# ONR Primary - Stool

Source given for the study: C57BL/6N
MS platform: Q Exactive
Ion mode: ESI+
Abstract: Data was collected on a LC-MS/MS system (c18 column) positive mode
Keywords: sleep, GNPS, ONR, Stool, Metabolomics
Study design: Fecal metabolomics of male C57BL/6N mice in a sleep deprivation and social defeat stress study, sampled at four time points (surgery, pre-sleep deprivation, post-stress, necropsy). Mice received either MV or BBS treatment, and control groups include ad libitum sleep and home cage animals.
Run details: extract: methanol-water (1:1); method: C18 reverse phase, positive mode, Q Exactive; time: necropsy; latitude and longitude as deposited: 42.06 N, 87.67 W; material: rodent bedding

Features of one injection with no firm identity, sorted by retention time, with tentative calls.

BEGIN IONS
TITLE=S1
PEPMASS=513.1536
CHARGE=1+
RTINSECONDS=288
147.0440 28 C9H7O2+
260.0820 6
288.0782 7
289.0850 7 C19H13O3+
291.0649 13 C18H11O4+
303.1012 5 C20H15O3+
306.0878 34 C19H14O4+•
307.0933 6
321.1118 50 C20H17O4+
331.0963 8 C21H15O4+
334.0833 5
349.1071 100 C21H17O5+
350.1097 11
END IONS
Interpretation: Best ion formula, uncertain: C30H25O8+.

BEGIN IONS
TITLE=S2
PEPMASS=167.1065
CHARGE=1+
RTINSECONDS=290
55.0182 1 C3H3O+
55.0547 2 C4H7+
65.0389 1 C5H5+
67.0545 8 C5H7+
69.0339 1 C4H5O+ (C6H10O lost)
69.0701 2 C5H9+ (C5H6O2 lost)
79.0543 6 C6H7+ (C4H8O2 lost)
81.0699 6 C6H9+ (C4H6O2 lost)
83.0492 4 C5H7O+ (C5H8O lost)
84.9597 17
91.0541 1 C7H7+ (C3H8O2 lost)
93.0335 1 C6H5O+ (C4H10O lost)
93.0698 5 C7H9+ (C3H6O2 lost)
95.0491 1 C6H7O+ (C4H8O lost)
95.0853 1 C7H11+ (C3H4O2 lost)
97.0283 12 C5H5O2+ (C5H10 lost)
97.0647 1 C6H9O+ (C4H6O lost)
102.9701 3
107.0490 4 C7H7O+ (C3H8O lost)
107.0855 1 C8H11+ (C2H4O2 lost)
111.0440 2 C6H7O2+ (C4H8 lost)
120.9805 1
121.1010 2 C9H13+ (CH2O2 lost)
123.0440 1 C7H7O2+ (C3H8 lost)
131.0853 1 C10H11+ (2 H2O lost)
143.9969 1
167.1065 100 precursor
END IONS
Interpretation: Composition C10H15O2+; not identified further.
Possible structures for C10H14O2 [M+H]+ (probability): 6-Pentyl-2H-pyran-2-one, CCCCCc1cccc(=O)o1 (14%) | none of these (86%)

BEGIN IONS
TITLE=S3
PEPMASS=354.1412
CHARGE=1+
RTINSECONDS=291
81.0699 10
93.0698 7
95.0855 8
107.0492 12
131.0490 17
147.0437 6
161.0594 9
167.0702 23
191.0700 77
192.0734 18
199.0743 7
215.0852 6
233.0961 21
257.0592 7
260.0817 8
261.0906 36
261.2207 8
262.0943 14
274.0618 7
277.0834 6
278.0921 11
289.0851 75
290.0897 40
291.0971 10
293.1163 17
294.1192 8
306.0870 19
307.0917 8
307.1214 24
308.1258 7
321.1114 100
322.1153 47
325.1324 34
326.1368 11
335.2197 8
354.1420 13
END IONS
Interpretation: Likely calcium adduct ion: CaC16H28NO3S+.

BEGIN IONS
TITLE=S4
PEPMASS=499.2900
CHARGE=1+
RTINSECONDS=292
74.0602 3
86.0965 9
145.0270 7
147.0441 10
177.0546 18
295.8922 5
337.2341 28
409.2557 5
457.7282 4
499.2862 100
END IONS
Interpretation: Low-mass fragments fit 86.0965 C5H12N+, 74.0602 C3H8NO+.

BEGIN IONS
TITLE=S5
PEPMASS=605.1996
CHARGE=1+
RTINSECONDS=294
105.0696 20 C8H9+
119.0489 5 C8H7O+
133.0648 33 C9H9O+
145.0278 4 C9H5O2+
147.0439 95 C9H7O2+
161.0598 100 C10H9O2+
176.0439 18
177.0537 13 C10H9O3+
184.0493 22
185.0571 19
191.0697 15 C11H11O3+
193.0855 35 C11H13O3+
215.0679 73
219.0631 4
221.0803 23 C12H13O4+
249.0734 5
307.0956 14 C19H15O4+
339.1223 6 C20H19O5+
367.1168 19 C21H19O6+
441.1500 17
END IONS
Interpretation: Best ion formula, uncertain: C33H33O11+.

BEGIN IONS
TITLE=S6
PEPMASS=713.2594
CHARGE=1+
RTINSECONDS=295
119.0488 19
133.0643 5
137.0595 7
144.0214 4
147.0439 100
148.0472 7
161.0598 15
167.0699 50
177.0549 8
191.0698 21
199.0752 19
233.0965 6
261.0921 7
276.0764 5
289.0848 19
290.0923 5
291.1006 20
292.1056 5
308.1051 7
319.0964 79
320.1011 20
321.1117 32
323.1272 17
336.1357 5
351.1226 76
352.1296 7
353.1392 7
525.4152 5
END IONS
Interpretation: Tentative formulas, best first: C28H45N2O19+ (score 0.14, explains 100%).

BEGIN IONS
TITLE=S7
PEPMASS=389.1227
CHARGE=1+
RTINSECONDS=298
54.0532 4
91.0542 8 C7H7+
103.9642 5
119.0489 31 C8H7O+
120.0568 5
135.0440 7 C8H7O2+
137.0595 50 C8H9O2+
138.0632 25
147.0442 34 C9H7O2+
148.0521 12 C9H8O2+•
151.0757 40 C9H11O2+
166.0619 6
167.0701 9 C9H11O3+
175.0392 32 C10H7O3+
176.0461 7
179.0333 6 C9H7O4+
179.0700 45 C10H11O3+
181.0494 39 C9H9O4+
182.0570 48 C9H10O4+•
192.0413 100 C10H8O4+•
193.0485 11 C10H9O4+
207.0652 48 C11H11O4+
208.0727 26 C11H12O4+•
264.1934 12
353.2294 96
357.0969 73 C19H17O7+ (CH4O lost)
END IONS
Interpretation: C20H21O8+; most likely C20H20O8 as [M+H]+. No structure assigned.

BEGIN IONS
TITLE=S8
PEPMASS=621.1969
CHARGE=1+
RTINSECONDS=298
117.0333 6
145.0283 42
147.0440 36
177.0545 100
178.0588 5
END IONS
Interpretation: Tentative formulas, best first: C34H29N4O8+ (score 0.10, explains 97%).

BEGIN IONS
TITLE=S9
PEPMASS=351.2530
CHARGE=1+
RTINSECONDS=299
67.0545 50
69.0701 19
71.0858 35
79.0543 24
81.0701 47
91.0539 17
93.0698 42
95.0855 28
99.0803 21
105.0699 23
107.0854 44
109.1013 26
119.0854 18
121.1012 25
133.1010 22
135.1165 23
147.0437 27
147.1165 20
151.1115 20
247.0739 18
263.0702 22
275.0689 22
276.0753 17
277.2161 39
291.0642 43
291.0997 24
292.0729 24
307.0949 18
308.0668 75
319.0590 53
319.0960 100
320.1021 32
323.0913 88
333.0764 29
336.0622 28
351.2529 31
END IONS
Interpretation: Best ion formula, uncertain: C21H35O4+.

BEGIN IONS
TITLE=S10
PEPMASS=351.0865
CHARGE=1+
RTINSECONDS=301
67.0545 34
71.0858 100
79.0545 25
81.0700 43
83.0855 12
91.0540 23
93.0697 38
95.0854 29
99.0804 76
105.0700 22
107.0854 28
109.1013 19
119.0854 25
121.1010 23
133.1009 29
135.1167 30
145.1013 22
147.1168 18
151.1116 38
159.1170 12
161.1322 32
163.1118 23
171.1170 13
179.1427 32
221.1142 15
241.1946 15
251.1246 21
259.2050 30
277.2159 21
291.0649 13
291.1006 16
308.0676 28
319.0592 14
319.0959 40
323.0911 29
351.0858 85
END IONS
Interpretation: Best ion formula, uncertain: C20H15O6+. This scan alone may not settle the call.

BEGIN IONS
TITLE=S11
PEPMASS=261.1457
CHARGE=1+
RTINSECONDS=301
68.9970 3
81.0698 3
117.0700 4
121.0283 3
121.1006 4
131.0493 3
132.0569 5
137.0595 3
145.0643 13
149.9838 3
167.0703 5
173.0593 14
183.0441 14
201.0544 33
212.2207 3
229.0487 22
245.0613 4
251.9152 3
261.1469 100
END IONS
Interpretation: Best ion formula, uncertain: C14H22NaO3+. Another ion of the same compound would help confirm this.

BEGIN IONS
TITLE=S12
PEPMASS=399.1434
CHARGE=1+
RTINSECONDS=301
86.0597 4
104.0706 11
107.0489 10 C7H7O+
119.0490 9 C8H7O+
147.0440 100 C9H7O2+
148.0476 5
151.0389 9 C8H7O3+
167.0704 35 C9H11O3+
177.0545 4 C10H9O3+
181.0493 10 C9H9O4+
207.0641 9 C11H11O4+
217.0860 10 C13H13O3+
245.0806 12 C14H13O4+
307.0961 4 C19H15O4+ (C3H8O3 lost)
337.1083 4
339.1212 5 C20H19O5+ (C2H4O2 lost)
366.1068 5
367.1168 24 C21H19O6+ (CH4O lost)
368.1227 10
399.1452 26 precursor
END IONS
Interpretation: Best ion formula, uncertain: C22H23O7+.

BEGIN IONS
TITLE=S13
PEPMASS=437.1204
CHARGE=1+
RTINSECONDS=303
81.0699 23 C6H9+
83.0859 6 C6H11+
93.0696 8 C7H9+
95.0854 61 C7H11+
105.0697 7 C8H9+
107.0853 35 C8H11+
109.1011 50 C8H13+
119.0853 23 C9H11+
121.1012 33 C9H13+
123.1164 14 C9H15+
131.0852 9 C10H11+
133.1011 37 C10H13+
135.1166 34 C10H15+
145.1011 34 C11H13+
147.1168 30 C11H15+
149.1323 13 C11H17+
159.1166 24 C12H15+
161.1323 29 C12H17+
163.1477 10
171.1166 8 C13H15+
173.1322 24 C13H17+
175.1479 25
187.1483 8 C14H19+
189.1638 14
201.1263 26 C14H17O+
203.1794 11
215.1800 8
217.1944 11
219.1375 15 C14H19O2+
221.0803 100 C12H13O4+
222.0838 9
227.1782 7
243.0622 32 C12H12NaO4+
291.9583 6
379.0665 6
437.1205 45 precursor
END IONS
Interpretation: Best ion formula, uncertain: C22H22NaO8+. Another ion of the same compound would help confirm this.

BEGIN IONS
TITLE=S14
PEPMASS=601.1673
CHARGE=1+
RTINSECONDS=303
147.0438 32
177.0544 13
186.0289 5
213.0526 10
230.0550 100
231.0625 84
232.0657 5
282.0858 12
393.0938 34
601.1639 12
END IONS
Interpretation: Tentative formulas, best first: C31H30NaO11+ (score 0.37, explains 82%).

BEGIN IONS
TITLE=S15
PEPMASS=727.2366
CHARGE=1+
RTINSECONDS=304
107.0493 4 C7H7O+
119.0491 9 C8H7O+
147.0439 100 C9H7O2+
148.0481 5
167.0700 14 C9H11O3+
181.0503 7 C9H9O4+
245.0806 71 C14H13O4+
339.1240 6
367.1168 12 C21H19O6+
399.1456 11
END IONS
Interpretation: C40H39O13+; most likely C40H38O13 as [M+H]+. No structure assigned.
Possible structures for C40H38O13 [M+H]+ (probability): COc1cc(C2OC(c3cc(OC)c(O)c(OC)c3)C(COC(=O)C=Cc3ccc(O)cc3)C2COC(=O)C=Cc2ccc(O)cc2)cc(C=O)c1O (10%) | none of these (90%)
